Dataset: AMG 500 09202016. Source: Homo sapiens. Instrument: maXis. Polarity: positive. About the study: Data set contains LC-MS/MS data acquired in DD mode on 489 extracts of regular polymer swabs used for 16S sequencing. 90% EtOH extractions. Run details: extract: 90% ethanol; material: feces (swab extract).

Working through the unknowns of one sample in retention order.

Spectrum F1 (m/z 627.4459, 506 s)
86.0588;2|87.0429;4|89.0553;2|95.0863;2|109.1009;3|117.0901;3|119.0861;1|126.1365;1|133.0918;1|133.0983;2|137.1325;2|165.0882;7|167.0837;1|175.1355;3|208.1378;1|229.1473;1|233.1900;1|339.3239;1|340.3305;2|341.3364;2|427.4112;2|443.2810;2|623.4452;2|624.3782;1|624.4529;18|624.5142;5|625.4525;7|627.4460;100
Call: Low-mass fragments fit 137.1325 C10H17+, 119.0861 C9H11+, 109.1009 C8H13+. Formula: undetermined. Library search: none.

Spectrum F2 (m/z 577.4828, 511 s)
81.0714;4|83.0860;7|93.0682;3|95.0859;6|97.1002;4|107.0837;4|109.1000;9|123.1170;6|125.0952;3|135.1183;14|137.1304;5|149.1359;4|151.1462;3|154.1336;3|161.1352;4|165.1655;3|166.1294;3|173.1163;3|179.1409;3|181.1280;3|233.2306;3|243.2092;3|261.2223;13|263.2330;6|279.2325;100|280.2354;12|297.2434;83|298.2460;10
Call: Low-mass fragments fit 123.1170 C9H15+, 95.0859 C7H11+, 83.0860 C6H11+. Formula: undetermined. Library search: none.

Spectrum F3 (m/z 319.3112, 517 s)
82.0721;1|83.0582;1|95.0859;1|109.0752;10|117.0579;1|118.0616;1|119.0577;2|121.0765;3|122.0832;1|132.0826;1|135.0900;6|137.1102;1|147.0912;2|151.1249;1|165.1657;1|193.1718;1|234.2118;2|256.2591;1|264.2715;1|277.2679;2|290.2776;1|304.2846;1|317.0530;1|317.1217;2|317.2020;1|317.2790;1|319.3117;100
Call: Ion C21H39N2+, likely [M+H]+ of C21H38N2; structure open.

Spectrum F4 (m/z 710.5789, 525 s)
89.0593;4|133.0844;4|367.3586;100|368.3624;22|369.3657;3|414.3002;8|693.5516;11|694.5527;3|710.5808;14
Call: Ion formula C38H80NO10+; adduct and structure open.

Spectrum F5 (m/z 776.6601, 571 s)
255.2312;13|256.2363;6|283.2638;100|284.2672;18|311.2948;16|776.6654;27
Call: Best ion formula, uncertain: C44H90NO9+. (p = 0.66).
Possible structures for C44H86O9 [M+NH4]+ (probability): 0.30 CCCCCCCCCCCCCCCC(=O)OCCOCCOCCOCCOCCOCCOC(=O)CCCCCCCCCCCCCCC; 0.70 not listed
Peaks: 255.2312 C16H31O2+; 283.2638 C18H35O2+; 311.2948 C20H39O2+; 776.6654 C44H90NO9+ (precursor)

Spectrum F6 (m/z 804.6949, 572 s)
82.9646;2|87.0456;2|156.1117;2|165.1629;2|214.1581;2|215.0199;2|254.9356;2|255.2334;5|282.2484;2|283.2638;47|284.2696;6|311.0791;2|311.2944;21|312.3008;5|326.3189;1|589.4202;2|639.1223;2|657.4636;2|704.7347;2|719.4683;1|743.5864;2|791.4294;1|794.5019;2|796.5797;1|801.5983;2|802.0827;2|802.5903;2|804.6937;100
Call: Tentatively CCCCCCCCCCCCCCCCCC(=O)OCCOCCOCCOCCOCCOCCOC(=O)CCCCCCCCCCCCCCC or a related isomer (C46H90O9, [M+NH4]+). (p = 0.70).
Possible structures for C46H90O9 [M+NH4]+ (probability): 0.70 CCCCCCCCCCCCCCCCCC(=O)OCCOCCOCCOCCOCCOCCOC(=O)CCCCCCCCCCCCCCC; 0.30 not listed
Peaks: 283.2638 C18H35O2+; 311.2944 C20H39O2+; 804.6937 C46H94NO9+ (precursor)

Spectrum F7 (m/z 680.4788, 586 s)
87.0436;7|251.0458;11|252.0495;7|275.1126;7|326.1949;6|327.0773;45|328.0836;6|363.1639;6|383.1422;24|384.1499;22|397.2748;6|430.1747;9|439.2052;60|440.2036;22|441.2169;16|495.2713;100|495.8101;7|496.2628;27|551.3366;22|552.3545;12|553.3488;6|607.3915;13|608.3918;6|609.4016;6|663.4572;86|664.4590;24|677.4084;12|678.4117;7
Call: Ion formula C42H67NO4P+; adduct and structure open.

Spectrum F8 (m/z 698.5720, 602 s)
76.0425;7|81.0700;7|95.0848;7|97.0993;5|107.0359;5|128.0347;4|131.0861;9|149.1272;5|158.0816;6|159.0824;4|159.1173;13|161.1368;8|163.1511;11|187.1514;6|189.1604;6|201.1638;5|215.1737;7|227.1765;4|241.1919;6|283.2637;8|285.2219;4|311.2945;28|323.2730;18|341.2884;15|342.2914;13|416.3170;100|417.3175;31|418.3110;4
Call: Ion C44H76NO5+, likely [M+H]+ of C44H75NO5; structure open. (p = 0.75).
Possible structures for C44H75NO5 [M+H]+ (probability): 0.42 CCCCCCCCC=CCCCCCCCC(=O)OC1CCC2(C)C(CCC3C2CCC2(C)C(C(C)CCC(=O)NCC(=O)O)CCC32)C1; 0.58 not listed
Peaks: 81.0700 C6H9+; 95.0848 C7H11+; 128.0347 C5H6NO3+; 131.0861 C10H11+; 158.0816 C7H12NO3+; 159.1173 C12H15+; 201.1638 C15H21+; 283.2637 C18H35O2+; 285.2219 C20H29O+; 311.2945 C20H39O2+; 323.2730 C24H35+; 342.2914 C24H38O+•; 416.3170 C26H42NO3+

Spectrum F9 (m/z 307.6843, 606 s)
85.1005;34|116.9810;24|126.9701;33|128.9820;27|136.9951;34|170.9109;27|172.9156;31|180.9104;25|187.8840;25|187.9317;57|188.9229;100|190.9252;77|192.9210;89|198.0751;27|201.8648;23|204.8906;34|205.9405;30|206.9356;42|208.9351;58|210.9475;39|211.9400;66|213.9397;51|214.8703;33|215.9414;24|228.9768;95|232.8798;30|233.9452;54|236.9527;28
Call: Likely inorganic or metal-containing ion. (p = 0.65)

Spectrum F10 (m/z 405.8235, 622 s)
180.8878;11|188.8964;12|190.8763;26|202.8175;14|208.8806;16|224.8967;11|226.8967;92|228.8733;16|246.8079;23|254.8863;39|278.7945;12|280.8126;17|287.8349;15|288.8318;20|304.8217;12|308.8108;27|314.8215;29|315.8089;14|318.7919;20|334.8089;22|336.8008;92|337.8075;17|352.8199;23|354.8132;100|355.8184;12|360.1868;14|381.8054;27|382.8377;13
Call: Likely inorganic or metal-containing ion. (p = 0.65)

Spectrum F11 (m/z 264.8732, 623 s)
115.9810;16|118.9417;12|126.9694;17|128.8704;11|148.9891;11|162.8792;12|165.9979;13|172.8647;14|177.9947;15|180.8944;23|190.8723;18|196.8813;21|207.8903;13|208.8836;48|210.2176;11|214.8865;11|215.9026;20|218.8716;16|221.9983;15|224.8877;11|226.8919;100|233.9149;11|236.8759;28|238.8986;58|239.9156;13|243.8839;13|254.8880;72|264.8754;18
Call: Likely inorganic or metal-containing ion. (p = 0.65)

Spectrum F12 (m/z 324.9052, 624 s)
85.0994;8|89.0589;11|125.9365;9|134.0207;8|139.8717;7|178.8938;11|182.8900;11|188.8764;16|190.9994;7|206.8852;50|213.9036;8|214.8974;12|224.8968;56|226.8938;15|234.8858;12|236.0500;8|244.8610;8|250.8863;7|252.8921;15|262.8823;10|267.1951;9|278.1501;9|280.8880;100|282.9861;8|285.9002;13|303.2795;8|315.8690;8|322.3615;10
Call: Likely inorganic or metal-containing ion. (p = 0.65)

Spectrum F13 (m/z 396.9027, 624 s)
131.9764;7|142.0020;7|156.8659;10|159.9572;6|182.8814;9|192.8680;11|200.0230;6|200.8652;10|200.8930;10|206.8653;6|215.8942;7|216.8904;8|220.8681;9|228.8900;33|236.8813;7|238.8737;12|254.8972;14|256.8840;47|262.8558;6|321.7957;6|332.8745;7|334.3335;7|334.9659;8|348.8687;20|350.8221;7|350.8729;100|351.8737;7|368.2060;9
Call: Likely inorganic or metal-containing ion. (p = 0.65)

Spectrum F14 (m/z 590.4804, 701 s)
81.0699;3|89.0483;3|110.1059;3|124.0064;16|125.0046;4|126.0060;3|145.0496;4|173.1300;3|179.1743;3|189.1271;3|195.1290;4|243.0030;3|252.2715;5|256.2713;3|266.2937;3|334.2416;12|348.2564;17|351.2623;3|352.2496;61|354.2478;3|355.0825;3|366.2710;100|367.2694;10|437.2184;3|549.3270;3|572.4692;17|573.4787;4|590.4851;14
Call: Ion formula C33H68NO5S+; adduct and structure open. A better scan would help confirm this.

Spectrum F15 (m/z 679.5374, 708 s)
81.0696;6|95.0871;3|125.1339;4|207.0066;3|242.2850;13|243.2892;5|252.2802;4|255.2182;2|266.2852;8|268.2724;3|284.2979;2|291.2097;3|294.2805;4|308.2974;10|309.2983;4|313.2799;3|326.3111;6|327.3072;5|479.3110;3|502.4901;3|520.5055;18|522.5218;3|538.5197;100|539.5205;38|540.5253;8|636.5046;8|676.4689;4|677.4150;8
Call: A weak lead: PE-Cer 34:0;O3, C36H75N2O7P, [M+H]+. (p = 0.50).
Peaks: 81.0696 C6H9+; 242.2850 C16H36N+; 266.2852 C18H36N+; 538.5197 C34H68NO3+
